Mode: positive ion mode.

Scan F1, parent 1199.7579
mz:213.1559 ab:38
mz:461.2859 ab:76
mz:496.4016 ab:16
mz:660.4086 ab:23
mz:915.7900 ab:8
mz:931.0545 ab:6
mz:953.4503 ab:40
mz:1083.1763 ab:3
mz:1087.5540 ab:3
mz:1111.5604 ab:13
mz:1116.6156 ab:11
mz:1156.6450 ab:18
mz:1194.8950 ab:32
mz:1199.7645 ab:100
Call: Ion formula probably C73H108NaO12+. A better scan would help confirm this. tR 206 s.

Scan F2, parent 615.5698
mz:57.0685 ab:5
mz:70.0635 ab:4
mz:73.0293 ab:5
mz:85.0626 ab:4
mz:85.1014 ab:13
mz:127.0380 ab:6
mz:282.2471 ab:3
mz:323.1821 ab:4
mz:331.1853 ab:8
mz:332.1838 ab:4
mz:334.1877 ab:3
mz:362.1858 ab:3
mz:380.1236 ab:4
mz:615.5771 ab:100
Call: Low-mass fragments fit 85.1014 C6H13+, 73.0293 C3H5O2+, 70.0635 C4H8N+, 57.0685 C4H9+. Possible markers: 70.0635 (proline immonium). tR 215 s.

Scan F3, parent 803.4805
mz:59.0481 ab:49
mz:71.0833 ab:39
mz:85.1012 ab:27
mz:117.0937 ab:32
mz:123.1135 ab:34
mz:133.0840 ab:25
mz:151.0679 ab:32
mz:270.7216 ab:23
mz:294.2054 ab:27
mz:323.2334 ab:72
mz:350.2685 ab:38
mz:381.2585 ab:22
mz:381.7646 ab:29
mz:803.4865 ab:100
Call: Ion formula probably C43H70NaO12+. What was isolated is the M+2 isotope of that ion. Confidence 0.59. tR 209 s.

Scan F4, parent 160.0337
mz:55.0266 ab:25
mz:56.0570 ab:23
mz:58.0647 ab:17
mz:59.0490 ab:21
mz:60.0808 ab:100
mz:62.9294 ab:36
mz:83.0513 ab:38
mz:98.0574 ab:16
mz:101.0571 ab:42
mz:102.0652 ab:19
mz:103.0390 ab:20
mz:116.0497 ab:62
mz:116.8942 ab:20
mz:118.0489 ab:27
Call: No confident match or formula. tR 242 s.

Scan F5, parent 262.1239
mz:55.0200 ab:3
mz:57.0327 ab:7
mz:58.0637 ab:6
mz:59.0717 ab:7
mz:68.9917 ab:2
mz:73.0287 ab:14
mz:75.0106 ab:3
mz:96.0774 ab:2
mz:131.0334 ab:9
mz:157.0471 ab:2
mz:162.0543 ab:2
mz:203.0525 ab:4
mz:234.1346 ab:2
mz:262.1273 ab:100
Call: Mass differences fit C3H9N to 203.0525. Low-mass fragments fit 73.0287 C3H5O2+, 58.0637 C3H8N+, 57.0327 C3H5O+. tR 240 s.

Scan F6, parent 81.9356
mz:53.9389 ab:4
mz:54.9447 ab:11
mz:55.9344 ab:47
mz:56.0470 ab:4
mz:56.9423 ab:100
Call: Likely inorganic or metal-containing ion. Confidence 0.80. tR 269 s.

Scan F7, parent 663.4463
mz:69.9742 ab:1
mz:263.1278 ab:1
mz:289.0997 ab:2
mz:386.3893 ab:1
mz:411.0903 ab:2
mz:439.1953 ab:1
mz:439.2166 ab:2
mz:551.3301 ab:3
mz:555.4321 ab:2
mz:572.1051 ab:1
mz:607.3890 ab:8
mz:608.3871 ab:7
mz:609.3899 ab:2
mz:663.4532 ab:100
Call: The ion is C42H64O4P+. A better scan would help confirm this. tR 232 s.

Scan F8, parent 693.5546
mz:57.0335 ab:21 [C3H5O+]
mz:57.0695 ab:21 [C4H9+]
mz:75.0440 ab:19 [C3H7O2+]
mz:81.0665 ab:8
mz:83.0859 ab:11 [C6H11+]
mz:85.1003 ab:12 [C6H13+]
mz:97.1016 ab:12 [C7H13+]
mz:131.0696 ab:14 [C6H11O3+]
mz:283.2621 ab:46 [C18H35O2+]
mz:311.2906 ab:13 [C20H39O2+]
mz:409.2917 ab:20 [C22H42NaO5+]
mz:437.3298 ab:12
mz:438.3296 ab:9
mz:693.5615 ab:100 [C40H78NaO7+ (precursor)]
Call: Ion formula probably C40H78NaO7+. A better scan would help confirm this. Confidence 0.67. tR 214 s.

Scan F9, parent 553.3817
mz:73.0272 ab:3
mz:87.0428 ab:5 [C4H7O2+]
mz:263.1974 ab:5
mz:313.1790 ab:81
mz:314.1826 ab:18
mz:315.1831 ab:7
mz:553.3874 ab:100 [C30H58NaO5S+ (precursor)]
Call: C30H58NaO5S+; most likely C30H58O5S as [M+Na]+. No structure assigned. Confidence 0.70. tR 211 s.
Candidates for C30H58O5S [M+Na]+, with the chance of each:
Didodecyl 3,3'-sulphinylbispropionate, CCCCCCCCCCCCOC(=O)CC[S+]([O-])CCC(=O)OCCCCCCCCCCCC, p=0.37
something else, p=0.63

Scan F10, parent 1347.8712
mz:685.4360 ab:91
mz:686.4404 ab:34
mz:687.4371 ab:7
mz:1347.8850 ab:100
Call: The ion is C84H126NaO8P2+. Another ion of the same compound would help confirm this. Some main peaks are unassigned, so the spectrum may be mixed. tR 225 s.

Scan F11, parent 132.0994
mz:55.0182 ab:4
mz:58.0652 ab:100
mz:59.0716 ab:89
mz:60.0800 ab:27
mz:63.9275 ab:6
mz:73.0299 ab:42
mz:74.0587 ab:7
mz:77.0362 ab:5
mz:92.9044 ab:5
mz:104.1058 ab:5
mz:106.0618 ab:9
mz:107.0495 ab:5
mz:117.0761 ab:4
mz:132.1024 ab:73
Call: Low-mass fragments fit 74.0587 C3H8NO+, 60.0800 C3H10N+, 58.0652 C3H8N+. tR 243 s.

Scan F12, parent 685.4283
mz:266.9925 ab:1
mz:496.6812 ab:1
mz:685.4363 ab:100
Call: The ion is C42H63NaO4P+. Another ion of the same compound would help confirm this. tR 228 s.

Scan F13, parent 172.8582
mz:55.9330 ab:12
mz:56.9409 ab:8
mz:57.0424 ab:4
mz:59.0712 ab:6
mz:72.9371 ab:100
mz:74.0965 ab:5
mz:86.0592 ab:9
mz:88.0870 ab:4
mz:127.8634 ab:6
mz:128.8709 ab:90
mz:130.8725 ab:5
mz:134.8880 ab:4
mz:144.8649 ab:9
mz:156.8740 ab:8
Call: Likely inorganic or metal-containing ion. Confidence 0.80. tR 248 s.

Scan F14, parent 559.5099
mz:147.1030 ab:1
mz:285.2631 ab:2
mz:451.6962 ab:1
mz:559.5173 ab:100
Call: C34H68N2NaO2+; most likely C34H68N2O2 as [M+Na]+. No structure assigned. Another ion of the same compound would help confirm this. Confidence 0.84. tR 232 s.

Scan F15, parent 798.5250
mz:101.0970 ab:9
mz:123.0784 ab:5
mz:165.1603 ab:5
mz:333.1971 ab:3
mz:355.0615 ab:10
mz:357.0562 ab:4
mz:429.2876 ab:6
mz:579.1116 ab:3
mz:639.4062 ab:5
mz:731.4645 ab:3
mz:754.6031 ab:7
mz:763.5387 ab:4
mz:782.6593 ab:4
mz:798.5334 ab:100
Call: Ion formula probably C43H74NO12+. What was isolated is the M+2 isotope of that ion. tR 209 s.

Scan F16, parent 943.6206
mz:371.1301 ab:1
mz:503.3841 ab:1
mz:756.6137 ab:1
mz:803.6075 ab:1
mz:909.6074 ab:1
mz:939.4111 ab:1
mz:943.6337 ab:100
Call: Ion formula probably C49H93NaO13P+. Confidence 0.55. tR 217 s.

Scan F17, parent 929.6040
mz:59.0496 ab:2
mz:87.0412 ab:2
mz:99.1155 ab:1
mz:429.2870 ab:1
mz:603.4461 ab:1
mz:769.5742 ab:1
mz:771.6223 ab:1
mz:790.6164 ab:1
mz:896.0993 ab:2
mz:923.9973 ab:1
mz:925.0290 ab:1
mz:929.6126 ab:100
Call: Low-mass fragments fit 99.1155 C7H15+, 59.0496 C3H7O+. tR 208 s.

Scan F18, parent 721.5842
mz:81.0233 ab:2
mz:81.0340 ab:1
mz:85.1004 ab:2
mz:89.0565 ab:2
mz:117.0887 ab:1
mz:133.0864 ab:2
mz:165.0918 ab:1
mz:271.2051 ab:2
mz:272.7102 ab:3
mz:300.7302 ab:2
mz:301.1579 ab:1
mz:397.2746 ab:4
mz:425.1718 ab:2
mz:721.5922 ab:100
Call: Low-mass fragments fit 85.1004 C6H13+. tR 221 s.

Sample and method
Source: Antarctic bacteria
Instrument: Agilent QTOF
Treatment: untreated control
Medium: ISP4
Data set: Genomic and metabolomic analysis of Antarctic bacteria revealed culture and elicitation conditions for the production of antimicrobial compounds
